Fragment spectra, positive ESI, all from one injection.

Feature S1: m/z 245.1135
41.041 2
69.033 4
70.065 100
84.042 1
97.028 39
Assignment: [M+H]+ of C10H16N2O5; a weak lead is Prolylglutamic acid, O=C(O)CCC(NC(=O)C1CCCN1)C(=O)O or something close to it. Class: Carboxylic acids and derivatives. Elutes at 7.2 min.
Candidates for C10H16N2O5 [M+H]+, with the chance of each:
Prolylglutamic acid, O=C(O)CCC(NC(=O)C1CCCN1)C(=O)O (0.61)
other (0.39)
Annotated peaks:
m/z 69.033 C4H5O+
m/z 70.065 C4H8N+
m/z 97.028 C5H5O2+

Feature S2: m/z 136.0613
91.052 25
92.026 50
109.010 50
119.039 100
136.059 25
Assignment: The ion is C5H6N5+. A better scan would help confirm this. Elutes at 7.4 min.

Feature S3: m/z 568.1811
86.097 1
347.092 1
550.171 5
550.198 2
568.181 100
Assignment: Ion C20H35NNaO16+, likely [M+Na]+ of C20H35NO16; structure open. This ion alone may not settle the call. Elutes at 7.1 min.
Annotated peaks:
m/z 86.097 C5H12N+
m/z 347.092 C12H20NaO10+
m/z 550.171 C20H33NNaO15+ (H2O lost)
m/z 568.181 precursor

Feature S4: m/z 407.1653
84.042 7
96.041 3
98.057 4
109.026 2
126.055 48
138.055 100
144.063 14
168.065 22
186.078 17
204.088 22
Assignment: [M+H-H2O]+ of C16H28N2O11; best candidate, uncertain: NAGOS-2, CC(=O)NC1C(O)OC(CO)C(OC2OC(CO)C(O)C(O)C2NC(C)=O)C1O. Class: Organooxygen compounds. Elutes at 7.3 min.
Candidates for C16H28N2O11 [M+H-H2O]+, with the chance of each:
NAGOS-2, CC(=O)NC1C(O)OC(CO)C(OC2OC(CO)C(O)C(O)C2NC(C)=O)C1O (0.69)
GlcpNAc-(1->3)-GalpNAc, CC(=O)NC1C(OC2C(O)C(CO)OC(O)C2NC(C)=O)OC(CO)C(O)C1O (0.07)
CC(=O)NC1C(O)OC(COC2OC(CO)C(O)C(O)C2NC(C)=O)C(O)C1O (0.03)
other (0.21)
Annotated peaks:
m/z 126.055 C6H8NO2+
m/z 138.055 C7H8NO2+
m/z 168.065 C8H10NO3+

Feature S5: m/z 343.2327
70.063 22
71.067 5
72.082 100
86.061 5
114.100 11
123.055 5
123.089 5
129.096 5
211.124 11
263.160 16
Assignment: Low-mass fragments fit 86.061 C4H8NO+, 72.082 C4H10N+. Elutes at 7.2 min.

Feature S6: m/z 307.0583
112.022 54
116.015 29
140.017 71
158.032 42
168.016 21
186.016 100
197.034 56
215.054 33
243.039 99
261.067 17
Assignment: Ion C10H15N2O7S+, likely [M+H]+ of C10H14N2O7S; structure open. Class: Carboxylic acids and derivatives. A better scan would help confirm this. Elutes at 7.5 min.
Annotated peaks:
m/z 112.022 C5H6NS+
m/z 140.017 C6H6NOS+
m/z 215.054 C9H11O6+ (CH4N2OS lost)

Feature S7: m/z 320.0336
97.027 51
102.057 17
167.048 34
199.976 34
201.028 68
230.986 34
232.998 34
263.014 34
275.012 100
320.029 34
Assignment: Likely Cystinylglycine, NC(CSSCC(N)C(=O)NCC(=O)O)C(=O)O or a close isomer (C8H15N3O5S2, [M+Na]+). Class: Carboxylic acids and derivatives. This ion alone may not settle the call. Elutes at 7.2 min.
Annotated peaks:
m/z 167.048 C4H11N2O3S+
m/z 230.986 C5H8N2NaO3S2+ (C3H7NO2 lost)
m/z 275.012 C7H12N2NaO4S2+ (CH3NO lost)

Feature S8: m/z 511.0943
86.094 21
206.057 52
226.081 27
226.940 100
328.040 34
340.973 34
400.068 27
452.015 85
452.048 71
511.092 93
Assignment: [M+Na]+ of C14H26N4O11P2; best candidate, uncertain: Citicoline, C[N+](C)(C)CCOP(=O)(O)OP(=O)([O-])OCC1OC(n2ccc(N)nc2=O)C(O)C1O. Elutes at 7.4 min.
Candidates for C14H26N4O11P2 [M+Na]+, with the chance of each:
Citicoline, C[N+](C)(C)CCOP(=O)(O)OP(=O)([O-])OCC1OC(n2ccc(N)nc2=O)C(O)C1O (0.56)
other (0.44)
Annotated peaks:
m/z 400.068 C11H20N3O9P2+
m/z 452.048 C13H21NNaO11P2+ (CH5N3 lost)
m/z 511.092 precursor

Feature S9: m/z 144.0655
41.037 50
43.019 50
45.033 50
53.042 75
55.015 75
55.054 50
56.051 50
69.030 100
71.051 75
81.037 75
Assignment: Low-mass fragments fit 55.054 C4H7+, 45.033 C2H5O+, 43.019 C2H3O+, 41.037 C3H5+. Elutes at 7.3 min.

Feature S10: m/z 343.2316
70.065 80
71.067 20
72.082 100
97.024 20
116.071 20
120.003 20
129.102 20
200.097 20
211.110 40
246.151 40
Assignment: Low-mass fragments fit 116.071 C5H10NO2+, 70.065 C4H8N+. Possible markers: 70.065 (proline immonium). The spectrum may be mixed. Elutes at 7.2 min.

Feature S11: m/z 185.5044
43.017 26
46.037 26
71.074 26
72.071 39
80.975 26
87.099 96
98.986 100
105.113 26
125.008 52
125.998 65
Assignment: Unknown. The spectrum may be mixed. Elutes at 7.4 min.

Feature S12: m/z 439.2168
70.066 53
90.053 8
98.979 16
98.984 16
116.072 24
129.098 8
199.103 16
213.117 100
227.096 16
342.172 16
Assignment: Ion C20H31N4O7+, likely [M+H]+ of C20H30N4O7; structure open. Elutes at 7.4 min.
Candidates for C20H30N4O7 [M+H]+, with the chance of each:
O=C(O)CCC(NC(=O)C1CCCN1)C(=O)N1CCCC1C(=O)N1CCCC1C(=O)O (in silico) (0.11)
NC(CCC(=O)O)C(=O)N1CCCC1C(=O)N1CCCC1C(=O)N1CCCC1C(=O)O (in silico) (0.08)
other (0.81)
Annotated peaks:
m/z 70.066 C4H8N+
m/z 199.103 C4H15N4O5+
m/z 213.117 C5H17N4O5+
m/z 227.096 C5H15N4O6+

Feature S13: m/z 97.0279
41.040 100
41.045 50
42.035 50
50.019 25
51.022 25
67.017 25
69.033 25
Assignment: Tentative composition C5H5O2+. Possibly formed in the source. Elutes at 7.2 min.

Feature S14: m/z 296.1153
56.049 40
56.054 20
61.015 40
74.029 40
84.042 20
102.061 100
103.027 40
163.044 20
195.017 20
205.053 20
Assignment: Mass differences fit C3H9NO2 to 205.053. Low-mass fragments fit 56.049 C3H6N+. Elutes at 7.3 min.

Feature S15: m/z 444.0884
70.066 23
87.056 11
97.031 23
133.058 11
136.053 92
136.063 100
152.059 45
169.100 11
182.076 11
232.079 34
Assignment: Low-mass fragments fit 87.056 C3H7N2O+, 70.066 C4H8N+. Possible markers: 70.066 (proline immonium). The spectrum may be mixed. Elutes at 7.4 min.

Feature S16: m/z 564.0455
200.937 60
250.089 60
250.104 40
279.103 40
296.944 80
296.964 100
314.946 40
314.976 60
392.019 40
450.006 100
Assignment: Tentative composition C15H21N5NaO13P2+. Class: Purine nucleotides. A better scan would help confirm this. Elutes at 7.4 min.

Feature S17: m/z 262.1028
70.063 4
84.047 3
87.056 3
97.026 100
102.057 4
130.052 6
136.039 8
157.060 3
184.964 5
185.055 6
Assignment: Ion C9H16N3O6+, likely [M+H]+ of C9H15N3O6; structure open. Class: Carboxylic acids and derivatives. A better scan would help confirm this. Elutes at 7.2 min.
Candidates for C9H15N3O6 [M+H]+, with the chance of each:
NC(CCC(=O)NCC(=O)NCC(=O)O)C(=O)O (0.17)
other (0.83)
Annotated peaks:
m/z 136.039 C7H6NO2+
m/z 185.055 C7H9N2O4+ (C2H7NO2 lost)

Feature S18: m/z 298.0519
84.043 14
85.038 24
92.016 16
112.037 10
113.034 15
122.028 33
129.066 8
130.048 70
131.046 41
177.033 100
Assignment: Likely Cystinylglycine, NC(CSSCC(N)C(=O)NCC(=O)O)C(=O)O or a close isomer (C8H15N3O5S2, [M+H]+). Class: Carboxylic acids and derivatives. Elutes at 7.2 min.
Candidates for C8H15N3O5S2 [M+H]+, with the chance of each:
Cystinylglycine, NC(CSSCC(N)C(=O)NCC(=O)O)C(=O)O (0.82)
NCC(=O)NC(CSSCC(N)C(=O)O)C(=O)O (0.04)
other (0.14)
Annotated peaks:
m/z 84.043 C4H6NO+
m/z 85.038 C3H5N2O+
m/z 92.016 C2H6NOS+
m/z 113.034 C4H5N2O2+
m/z 122.028 C3H8NO2S+
m/z 129.066 C5H9N2O2+
m/z 177.033 C5H9N2O3S+

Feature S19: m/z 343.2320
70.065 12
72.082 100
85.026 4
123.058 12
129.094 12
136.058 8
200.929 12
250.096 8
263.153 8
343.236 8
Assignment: Low-mass fragments fit 72.082 C4H10N+, 70.065 C4H8N+. Elutes at 7.3 min.

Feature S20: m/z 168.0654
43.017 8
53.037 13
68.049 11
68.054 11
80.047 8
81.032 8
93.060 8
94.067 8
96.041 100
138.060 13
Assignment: The ion is C8H10NO3+. Some main peaks are unassigned, so the spectrum may be mixed. Elutes at 7.3 min.

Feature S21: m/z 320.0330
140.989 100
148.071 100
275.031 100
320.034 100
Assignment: Tentative composition C8H15N3NaO5S2+. This ion alone may not settle the call. Elutes at 7.5 min.
Annotated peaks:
m/z 140.989 C2H2N2NaO4+
m/z 148.071 C4H10N3O3+
m/z 320.034 precursor

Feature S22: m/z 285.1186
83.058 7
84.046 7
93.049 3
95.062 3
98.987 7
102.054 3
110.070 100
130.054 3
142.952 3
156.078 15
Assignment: Tentative composition C11H17N4O5+. The call may need more than this one scan. Elutes at 7.4 min.
Candidates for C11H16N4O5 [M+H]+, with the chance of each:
gamma-Glu-His, NC(CCC(=O)NC(Cc1cnc[nH]1)C(=O)O)C(=O)O (0.36)
other (0.64)
Annotated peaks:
m/z 110.070 C5H8N3+

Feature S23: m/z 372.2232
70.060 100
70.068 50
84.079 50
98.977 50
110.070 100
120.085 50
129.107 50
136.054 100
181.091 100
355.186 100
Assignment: Tentative composition C16H30N5O5+. The call may need more than this one scan. Elutes at 7.5 min.

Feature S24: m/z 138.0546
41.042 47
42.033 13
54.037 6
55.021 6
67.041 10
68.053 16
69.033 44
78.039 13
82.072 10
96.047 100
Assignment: Tentative composition C7H8NO2+. Possibly formed in the source. Some main peaks are unassigned, so the spectrum may be mixed. Elutes at 7.4 min.

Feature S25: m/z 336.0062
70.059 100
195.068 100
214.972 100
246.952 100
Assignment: Tentative composition C8H15KN3O5S2+. This ion alone may not settle the call. Elutes at 7.2 min.
Annotated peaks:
m/z 195.068 C7H15O4S+
m/z 214.972 C5H8KN2OS2+

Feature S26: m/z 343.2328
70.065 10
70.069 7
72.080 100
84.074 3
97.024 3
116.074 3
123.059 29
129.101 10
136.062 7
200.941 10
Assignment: Tentative composition C16H31N4O4+. The call may need more than this one scan. Elutes at 7.3 min.
Candidates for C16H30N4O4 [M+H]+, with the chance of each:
Lys-Val-Pro, CC(C)C(NC(=O)C(N)CCCCN)C(=O)N1CCCC1C(=O)O (0.42)
other (0.58)
Annotated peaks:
m/z 70.065 C4H8N+
m/z 72.080 C4H10N+
m/z 129.101 C6H13N2O+

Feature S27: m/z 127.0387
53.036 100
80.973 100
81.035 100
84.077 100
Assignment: Tentative composition C6H7O3+. Some main peaks are unassigned, so the spectrum may be mixed. Elutes at 7.3 min.

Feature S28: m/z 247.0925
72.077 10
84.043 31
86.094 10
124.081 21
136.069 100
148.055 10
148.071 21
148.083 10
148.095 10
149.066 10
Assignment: The ion is C10H11N6O2+. A better scan would help confirm this. Elutes at 7.4 min.

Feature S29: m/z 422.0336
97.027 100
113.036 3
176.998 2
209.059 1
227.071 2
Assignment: [M+NH4]+ of C9H14N2O12P2, probably Uridine 5'-diphosphate, O=c1ccn(C2OC(COP(=O)(O)OP(=O)(O)O)C(O)C2O)c(=O)[nH]1. Class: Pyrimidine nucleotides. Elutes at 7.3 min.
Candidates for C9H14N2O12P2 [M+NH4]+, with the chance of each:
Uridine 5'-diphosphate, O=c1ccn(C2OC(COP(=O)(O)OP(=O)(O)O)C(O)C2O)c(=O)[nH]1 (0.88)
other (0.12)

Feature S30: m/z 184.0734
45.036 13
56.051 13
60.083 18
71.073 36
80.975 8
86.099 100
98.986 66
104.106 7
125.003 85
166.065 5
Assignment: The ion is C5H15NO4P+. A better scan would help confirm this. Some main peaks are unassigned, so the spectrum may be mixed. Elutes at 7.3 min.

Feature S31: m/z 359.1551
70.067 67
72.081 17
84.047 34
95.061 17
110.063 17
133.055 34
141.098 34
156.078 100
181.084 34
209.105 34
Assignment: Mass differences fit C8H13NO5 to 156.078. Low-mass fragments fit 95.061 C5H7N2+, 72.081 C4H10N+. Elutes at 7.3 min.

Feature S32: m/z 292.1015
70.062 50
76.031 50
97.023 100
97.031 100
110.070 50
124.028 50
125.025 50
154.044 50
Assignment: Tentative composition C11H18NO8+. This ion alone may not settle the call. Some main peaks are unassigned, so the spectrum may be mixed. Elutes at 7.3 min.

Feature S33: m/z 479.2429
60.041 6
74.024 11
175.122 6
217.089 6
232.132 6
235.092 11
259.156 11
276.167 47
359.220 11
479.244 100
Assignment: Mass differences fit C8H13NO5 to 276.167. Low-mass fragments fit 74.024 C2H4NO2+. Elutes at 7.2 min.

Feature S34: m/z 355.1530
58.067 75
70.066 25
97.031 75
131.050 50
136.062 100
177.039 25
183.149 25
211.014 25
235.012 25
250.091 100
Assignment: [M]+ of C14H23N6O3S; a weak lead is S-Adenosylmethioninamine, C[S+](CCCN)CC1OC(n2cnc3c(N)ncnc32)C(O)C1O or something close to it. Class: 5'-deoxyribonucleosides. Elutes at 7.5 min.
Candidates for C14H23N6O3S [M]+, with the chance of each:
S-Adenosylmethioninamine, C[S+](CCCN)CC1OC(n2cnc3c(N)ncnc32)C(O)C1O (0.47)
other (0.53)
Annotated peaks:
m/z 70.066 C4H8N+
m/z 131.050 C9H7O+
m/z 136.062 C5H6N5+
m/z 177.039 C7H5N4O2+
m/z 183.149 C10H19N2O+

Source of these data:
Organism: Homo sapiens
Acquired on: ABI Sciex 6600 TripleTOF
This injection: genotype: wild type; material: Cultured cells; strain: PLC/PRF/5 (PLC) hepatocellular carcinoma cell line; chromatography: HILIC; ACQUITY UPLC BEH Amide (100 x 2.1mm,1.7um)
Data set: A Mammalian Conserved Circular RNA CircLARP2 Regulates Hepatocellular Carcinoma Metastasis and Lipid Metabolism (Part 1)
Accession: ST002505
